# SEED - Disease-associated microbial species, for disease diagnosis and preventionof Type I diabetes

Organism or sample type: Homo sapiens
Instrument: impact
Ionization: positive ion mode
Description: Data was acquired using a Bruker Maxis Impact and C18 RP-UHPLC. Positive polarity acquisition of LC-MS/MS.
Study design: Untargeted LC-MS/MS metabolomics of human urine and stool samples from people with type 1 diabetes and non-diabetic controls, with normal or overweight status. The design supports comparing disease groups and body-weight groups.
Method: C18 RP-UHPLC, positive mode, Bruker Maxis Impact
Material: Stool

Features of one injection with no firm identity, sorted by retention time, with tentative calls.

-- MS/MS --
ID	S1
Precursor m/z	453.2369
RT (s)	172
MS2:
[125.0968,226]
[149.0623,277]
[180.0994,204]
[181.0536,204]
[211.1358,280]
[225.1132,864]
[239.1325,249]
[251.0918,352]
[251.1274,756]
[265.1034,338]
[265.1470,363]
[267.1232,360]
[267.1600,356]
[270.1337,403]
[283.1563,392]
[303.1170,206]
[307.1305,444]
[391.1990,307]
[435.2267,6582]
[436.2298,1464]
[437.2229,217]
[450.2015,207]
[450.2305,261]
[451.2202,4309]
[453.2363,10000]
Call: Mass differences fit H2O to 435.2267. Formula candidates: C24H34N2NaO5+, score 0.28. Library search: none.

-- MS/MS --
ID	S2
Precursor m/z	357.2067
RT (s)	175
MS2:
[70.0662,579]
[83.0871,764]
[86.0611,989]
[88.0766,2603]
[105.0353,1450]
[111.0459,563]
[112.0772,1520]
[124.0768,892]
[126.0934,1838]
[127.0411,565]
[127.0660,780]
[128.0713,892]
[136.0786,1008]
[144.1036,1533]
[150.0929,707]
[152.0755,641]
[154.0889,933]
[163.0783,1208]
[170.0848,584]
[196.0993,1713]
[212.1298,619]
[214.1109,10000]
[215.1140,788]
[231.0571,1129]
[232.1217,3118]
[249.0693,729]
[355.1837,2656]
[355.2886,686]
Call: Fragments with one fitting formula: 144.1036 C7H14NO2+, 111.0459 C6H7O2+, 88.0766 C4H10NO+, 86.0611 C4H8NO+, 83.0871 C6H11+, 70.0662 C4H8N+. No confident formula. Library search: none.

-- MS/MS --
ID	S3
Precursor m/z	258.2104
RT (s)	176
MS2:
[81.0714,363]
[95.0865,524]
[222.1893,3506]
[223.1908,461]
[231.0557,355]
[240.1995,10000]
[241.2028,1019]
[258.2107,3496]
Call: The ion is C14H28NO3+.

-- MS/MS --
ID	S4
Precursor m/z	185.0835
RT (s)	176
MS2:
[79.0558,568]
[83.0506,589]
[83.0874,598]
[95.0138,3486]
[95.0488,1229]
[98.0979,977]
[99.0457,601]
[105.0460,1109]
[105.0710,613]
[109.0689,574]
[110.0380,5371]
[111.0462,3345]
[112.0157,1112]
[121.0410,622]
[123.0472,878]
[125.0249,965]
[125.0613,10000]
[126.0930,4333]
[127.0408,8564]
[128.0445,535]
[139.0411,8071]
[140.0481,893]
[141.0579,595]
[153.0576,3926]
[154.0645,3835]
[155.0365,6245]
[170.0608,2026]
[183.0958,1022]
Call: Mass differences fit CH4O to 153.0576, C2H6O to 139.0411, C2H4O2 to 125.0613. Fragments with one fitting formula: 99.0457 C5H7O2+, 98.0979 C6H12N+, 83.0874 C6H11+, 79.0558 C6H7+. No confident formula. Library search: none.

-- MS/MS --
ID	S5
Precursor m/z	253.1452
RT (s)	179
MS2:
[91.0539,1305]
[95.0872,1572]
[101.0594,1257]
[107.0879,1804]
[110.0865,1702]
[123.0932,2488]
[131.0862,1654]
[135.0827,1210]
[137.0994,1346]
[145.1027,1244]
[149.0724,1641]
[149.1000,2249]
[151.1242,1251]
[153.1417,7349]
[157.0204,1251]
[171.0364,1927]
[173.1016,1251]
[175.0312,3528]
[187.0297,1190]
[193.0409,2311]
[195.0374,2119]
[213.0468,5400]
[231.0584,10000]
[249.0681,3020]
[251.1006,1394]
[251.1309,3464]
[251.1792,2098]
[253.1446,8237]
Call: Mass differences fit C6H10O4 to 107.0879. Fragments with one fitting formula: 151.1242 C9H15N2+, 123.0932 C7H11N2+, 95.0872 C7H11+. No confident formula. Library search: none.

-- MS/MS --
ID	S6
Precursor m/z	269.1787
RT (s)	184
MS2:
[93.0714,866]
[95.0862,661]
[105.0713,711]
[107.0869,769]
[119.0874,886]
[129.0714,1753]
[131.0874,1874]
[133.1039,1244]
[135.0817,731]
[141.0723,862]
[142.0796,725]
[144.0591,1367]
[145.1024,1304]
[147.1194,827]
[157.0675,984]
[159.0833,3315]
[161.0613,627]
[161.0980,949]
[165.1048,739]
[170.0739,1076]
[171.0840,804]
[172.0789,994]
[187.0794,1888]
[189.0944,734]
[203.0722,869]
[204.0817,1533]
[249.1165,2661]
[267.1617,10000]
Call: Fragments with one fitting formula: 107.0869 C8H11+, 95.0862 C7H11+, 93.0714 C7H9+. Formula candidates: C13H25N4S+, score 0.15. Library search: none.

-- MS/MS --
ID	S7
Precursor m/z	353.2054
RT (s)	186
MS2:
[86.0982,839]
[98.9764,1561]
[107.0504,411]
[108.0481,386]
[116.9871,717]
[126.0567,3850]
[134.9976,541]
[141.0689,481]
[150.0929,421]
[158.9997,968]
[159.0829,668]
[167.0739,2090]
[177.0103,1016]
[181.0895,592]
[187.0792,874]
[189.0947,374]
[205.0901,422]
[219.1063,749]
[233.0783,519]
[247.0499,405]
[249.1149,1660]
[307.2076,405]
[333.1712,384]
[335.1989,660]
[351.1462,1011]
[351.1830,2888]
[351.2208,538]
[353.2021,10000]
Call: Fragments with one fitting formula: 126.0567 C6H8NO2+, 86.0982 C5H12N+. No confident formula. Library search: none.

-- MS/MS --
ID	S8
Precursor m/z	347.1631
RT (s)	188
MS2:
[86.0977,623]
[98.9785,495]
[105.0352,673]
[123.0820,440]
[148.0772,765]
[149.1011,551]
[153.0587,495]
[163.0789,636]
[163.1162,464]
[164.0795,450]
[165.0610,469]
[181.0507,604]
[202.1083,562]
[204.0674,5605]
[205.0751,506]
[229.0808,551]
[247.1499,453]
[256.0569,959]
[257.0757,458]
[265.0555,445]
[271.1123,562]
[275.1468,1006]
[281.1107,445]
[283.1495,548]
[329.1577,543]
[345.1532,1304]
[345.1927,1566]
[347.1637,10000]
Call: Fragments with one fitting formula: 86.0977 C5H12N+. No confident formula. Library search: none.

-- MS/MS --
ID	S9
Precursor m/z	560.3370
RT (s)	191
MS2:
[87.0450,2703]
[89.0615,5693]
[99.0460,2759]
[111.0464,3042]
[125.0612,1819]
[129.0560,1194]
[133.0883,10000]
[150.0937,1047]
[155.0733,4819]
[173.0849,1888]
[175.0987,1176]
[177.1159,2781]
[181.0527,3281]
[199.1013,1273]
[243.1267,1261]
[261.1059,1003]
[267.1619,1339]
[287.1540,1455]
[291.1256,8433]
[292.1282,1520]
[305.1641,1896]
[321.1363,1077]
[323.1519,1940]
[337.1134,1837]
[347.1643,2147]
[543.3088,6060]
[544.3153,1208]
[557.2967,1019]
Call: Mass differences fit NH3 to 543.3088. Fragments with one fitting formula: 99.0460 C5H7O2+, 89.0615 C4H9O2+, 87.0450 C4H7O2+. Formula candidates: C28H51NO8P+, score 0.29. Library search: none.

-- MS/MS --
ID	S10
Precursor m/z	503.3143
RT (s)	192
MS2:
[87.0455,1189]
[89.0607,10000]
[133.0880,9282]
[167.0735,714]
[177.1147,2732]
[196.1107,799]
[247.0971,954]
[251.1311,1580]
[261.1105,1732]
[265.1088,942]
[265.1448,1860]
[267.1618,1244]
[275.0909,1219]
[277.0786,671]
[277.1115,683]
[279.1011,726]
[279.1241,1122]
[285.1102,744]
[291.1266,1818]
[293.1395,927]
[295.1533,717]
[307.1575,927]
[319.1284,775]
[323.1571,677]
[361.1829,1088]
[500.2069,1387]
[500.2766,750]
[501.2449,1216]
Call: Likely undecaethylene glycol, OCCOCCOCCOCCOCCOCCOCCOCCOCCOCCOCCO (C22H46O12, [M+H]+).

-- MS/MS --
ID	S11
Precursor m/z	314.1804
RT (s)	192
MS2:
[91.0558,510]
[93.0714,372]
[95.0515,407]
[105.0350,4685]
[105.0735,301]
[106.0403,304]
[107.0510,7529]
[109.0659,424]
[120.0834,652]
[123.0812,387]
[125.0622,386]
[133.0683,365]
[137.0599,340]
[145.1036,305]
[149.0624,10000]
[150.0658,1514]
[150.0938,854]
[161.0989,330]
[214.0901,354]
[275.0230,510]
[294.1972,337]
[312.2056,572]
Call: Ion formula probably C12H28NO8+. The call may need more than this one scan. Confidence 0.61.
Fragment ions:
  109.0659 C7H9O+
  107.0510 C7H7O+
  105.0350 C7H5O+
  91.0558 C7H7+

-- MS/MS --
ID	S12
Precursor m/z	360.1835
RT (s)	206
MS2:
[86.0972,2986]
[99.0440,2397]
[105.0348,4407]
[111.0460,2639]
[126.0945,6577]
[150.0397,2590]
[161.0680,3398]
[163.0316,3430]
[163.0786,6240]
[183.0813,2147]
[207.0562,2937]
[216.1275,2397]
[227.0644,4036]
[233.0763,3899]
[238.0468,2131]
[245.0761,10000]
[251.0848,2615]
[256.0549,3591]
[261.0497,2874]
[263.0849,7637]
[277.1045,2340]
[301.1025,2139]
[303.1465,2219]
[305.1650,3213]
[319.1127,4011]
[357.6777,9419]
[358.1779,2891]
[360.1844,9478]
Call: Fragments with one fitting formula: 111.0460 C6H7O2+, 86.0972 C5H12N+. No confident formula. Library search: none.

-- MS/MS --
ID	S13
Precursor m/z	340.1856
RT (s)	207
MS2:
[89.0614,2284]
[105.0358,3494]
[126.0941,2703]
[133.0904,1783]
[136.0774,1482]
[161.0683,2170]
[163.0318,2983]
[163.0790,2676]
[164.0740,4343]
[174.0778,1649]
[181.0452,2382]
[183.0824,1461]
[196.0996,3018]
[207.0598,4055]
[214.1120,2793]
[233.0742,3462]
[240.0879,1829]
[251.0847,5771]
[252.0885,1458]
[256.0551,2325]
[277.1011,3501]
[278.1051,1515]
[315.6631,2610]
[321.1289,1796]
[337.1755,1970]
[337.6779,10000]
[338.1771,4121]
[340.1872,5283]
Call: Fragments with one fitting formula: 89.0614 C4H9O2+. No confident formula. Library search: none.

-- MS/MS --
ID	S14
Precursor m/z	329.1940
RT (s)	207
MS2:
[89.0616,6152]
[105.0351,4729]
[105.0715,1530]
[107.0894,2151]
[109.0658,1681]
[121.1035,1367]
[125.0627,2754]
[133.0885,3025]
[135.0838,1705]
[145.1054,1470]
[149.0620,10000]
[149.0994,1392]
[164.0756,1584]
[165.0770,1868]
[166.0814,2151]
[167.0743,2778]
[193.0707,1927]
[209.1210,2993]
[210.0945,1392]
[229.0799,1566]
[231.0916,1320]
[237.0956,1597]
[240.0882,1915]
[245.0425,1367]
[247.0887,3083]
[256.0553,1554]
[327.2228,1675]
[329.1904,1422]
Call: Fragments with one fitting formula: 89.0616 C4H9O2+. No confident formula. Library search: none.

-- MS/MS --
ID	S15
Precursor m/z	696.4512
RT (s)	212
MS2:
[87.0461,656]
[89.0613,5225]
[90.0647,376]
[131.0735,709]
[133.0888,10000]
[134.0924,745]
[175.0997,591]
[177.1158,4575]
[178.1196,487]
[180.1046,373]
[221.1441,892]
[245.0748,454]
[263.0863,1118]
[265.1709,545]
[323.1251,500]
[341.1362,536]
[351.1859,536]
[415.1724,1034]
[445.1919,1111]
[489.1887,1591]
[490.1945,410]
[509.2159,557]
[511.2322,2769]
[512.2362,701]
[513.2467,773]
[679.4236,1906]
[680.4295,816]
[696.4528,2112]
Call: Mass differences fit NH3 to 679.4236. Fragments with one fitting formula: 89.0613 C4H9O2+, 87.0461 C4H7O2+. No confident formula. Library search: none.

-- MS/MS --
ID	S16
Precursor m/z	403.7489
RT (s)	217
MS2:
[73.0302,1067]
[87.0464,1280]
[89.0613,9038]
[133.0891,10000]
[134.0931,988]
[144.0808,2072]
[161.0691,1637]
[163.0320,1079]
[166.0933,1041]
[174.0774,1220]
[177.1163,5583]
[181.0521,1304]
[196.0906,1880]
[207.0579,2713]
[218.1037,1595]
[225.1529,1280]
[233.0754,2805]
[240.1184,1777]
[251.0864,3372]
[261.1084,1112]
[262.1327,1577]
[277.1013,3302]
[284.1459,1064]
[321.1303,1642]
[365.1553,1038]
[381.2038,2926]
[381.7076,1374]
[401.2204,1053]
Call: Fragments with one fitting formula: 89.0613 C4H9O2+, 73.0302 C3H5O2+. No confident formula. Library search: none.

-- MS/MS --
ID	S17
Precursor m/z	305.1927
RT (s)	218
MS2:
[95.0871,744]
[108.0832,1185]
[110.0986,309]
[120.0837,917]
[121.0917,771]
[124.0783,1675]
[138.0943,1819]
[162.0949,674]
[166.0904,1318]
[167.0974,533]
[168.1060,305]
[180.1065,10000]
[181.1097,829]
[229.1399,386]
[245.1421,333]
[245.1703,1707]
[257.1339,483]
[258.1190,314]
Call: Mass differences fit C2H4O2 to 245.1703. Fragments with one fitting formula: 95.0871 C7H11+. No confident formula. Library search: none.

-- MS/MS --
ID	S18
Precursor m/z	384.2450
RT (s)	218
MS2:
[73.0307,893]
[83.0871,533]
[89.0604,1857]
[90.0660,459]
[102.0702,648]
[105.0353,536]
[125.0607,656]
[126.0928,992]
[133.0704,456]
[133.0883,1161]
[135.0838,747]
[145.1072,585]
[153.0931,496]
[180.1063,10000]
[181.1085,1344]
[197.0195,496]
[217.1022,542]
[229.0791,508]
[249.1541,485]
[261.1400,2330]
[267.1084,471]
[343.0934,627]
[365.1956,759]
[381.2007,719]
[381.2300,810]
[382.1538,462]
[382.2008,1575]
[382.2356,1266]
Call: Fragments with one fitting formula: 89.0604 C4H9O2+, 83.0871 C6H11+. No confident formula. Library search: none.

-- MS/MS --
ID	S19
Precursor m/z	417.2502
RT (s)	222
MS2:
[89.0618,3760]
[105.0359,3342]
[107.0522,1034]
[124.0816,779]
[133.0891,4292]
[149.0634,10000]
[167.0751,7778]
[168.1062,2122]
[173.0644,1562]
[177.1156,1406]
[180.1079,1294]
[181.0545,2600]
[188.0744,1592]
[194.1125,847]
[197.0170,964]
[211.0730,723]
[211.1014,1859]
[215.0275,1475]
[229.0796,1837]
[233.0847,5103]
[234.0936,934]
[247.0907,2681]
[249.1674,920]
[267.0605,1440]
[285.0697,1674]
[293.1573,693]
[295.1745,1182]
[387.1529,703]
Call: Ion formula probably C21H37O8+. The call may need more than this one scan. Much of the strong signal is not assigned to this ion.
